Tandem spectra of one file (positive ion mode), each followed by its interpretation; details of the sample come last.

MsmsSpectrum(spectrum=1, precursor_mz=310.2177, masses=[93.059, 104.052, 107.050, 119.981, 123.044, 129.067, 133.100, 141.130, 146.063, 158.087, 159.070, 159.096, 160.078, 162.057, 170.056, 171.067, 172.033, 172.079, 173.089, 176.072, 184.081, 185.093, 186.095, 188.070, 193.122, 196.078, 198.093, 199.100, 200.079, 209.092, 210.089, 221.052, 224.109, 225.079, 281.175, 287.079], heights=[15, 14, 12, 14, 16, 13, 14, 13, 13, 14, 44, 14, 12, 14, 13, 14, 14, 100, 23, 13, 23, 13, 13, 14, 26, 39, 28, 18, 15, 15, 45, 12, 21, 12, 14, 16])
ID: Tentative composition C21H28NO+. Some main peaks are unassigned, so the spectrum may be mixed. Elutes at 6.8 min.

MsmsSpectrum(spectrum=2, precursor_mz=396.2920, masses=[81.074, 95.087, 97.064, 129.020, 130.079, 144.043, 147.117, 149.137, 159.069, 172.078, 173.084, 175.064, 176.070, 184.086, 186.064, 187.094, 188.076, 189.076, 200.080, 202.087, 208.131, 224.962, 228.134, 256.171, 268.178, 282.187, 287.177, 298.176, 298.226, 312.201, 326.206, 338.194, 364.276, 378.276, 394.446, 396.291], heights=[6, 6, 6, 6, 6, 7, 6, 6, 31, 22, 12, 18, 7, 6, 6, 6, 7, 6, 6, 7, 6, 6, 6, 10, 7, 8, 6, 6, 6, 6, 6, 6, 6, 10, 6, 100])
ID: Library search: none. No formula scored well. By mass alone: 147.117 C11H15+, 95.087 C7H11+. Elutes at 8.2 min.

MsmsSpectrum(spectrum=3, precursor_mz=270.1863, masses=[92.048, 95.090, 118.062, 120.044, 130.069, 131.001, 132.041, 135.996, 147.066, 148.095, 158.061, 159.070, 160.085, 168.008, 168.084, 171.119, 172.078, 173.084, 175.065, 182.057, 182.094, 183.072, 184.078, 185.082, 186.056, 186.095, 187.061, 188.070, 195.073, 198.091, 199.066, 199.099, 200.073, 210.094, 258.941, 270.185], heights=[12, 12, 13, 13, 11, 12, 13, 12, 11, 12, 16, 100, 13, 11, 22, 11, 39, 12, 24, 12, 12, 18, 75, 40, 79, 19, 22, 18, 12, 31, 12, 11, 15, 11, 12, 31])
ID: Composition C18H24NO+; not identified further. Some main peaks are unassigned, so the spectrum may be mixed. Elutes at 6.8 min.

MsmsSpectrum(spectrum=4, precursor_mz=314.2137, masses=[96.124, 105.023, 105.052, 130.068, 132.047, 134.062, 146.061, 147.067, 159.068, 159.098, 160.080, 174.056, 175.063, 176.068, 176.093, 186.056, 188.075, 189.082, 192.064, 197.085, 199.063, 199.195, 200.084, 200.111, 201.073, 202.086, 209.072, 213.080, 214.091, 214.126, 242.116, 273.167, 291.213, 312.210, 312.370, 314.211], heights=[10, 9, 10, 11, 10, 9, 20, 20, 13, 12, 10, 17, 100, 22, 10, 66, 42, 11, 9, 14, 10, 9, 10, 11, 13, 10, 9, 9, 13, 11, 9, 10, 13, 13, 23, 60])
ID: Tentative composition C20H28NO2+. Elutes at 9.1 min.

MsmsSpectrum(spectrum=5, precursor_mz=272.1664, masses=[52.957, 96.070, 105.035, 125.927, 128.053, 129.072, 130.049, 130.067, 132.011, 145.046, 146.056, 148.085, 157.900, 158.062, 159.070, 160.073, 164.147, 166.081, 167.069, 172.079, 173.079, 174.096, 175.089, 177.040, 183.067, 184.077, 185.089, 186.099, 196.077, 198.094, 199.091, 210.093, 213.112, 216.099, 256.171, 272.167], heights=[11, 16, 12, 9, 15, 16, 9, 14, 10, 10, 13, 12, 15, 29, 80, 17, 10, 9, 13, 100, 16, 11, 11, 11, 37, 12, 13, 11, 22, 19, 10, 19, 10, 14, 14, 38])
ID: Tentative composition C17H22NO2+. Some main peaks are unassigned, so the spectrum may be mixed. Elutes at 4.9 min.

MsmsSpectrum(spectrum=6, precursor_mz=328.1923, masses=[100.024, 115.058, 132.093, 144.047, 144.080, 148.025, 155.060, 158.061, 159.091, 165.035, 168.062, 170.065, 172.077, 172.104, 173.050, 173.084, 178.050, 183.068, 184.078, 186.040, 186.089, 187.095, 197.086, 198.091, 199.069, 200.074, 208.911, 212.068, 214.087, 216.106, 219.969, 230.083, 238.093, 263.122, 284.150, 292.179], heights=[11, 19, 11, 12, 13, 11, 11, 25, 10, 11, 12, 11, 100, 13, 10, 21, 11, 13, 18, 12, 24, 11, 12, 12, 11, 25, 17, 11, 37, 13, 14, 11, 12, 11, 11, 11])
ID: Assigned ions: 214.087 C13H12NO2+, 198.091 C13H12NO+, 178.050 C9H8NO3+, 172.077 C11H10NO+, 158.061 C10H8NO+, 144.080 C10H10N+. Tentative composition C20H26NO3+. Some main peaks are unassigned, so the spectrum may be mixed. Elutes at 5.2 min.

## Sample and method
Organism listed for the study: Homo sapiens
Acquired on: maXis
Preparation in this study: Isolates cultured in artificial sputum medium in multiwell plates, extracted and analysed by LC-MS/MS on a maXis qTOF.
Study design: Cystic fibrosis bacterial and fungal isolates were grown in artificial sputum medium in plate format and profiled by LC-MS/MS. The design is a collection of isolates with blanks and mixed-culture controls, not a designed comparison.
Medium: artificial sputum medium
Material: culture
Study: CF Strains ASM Media
Repository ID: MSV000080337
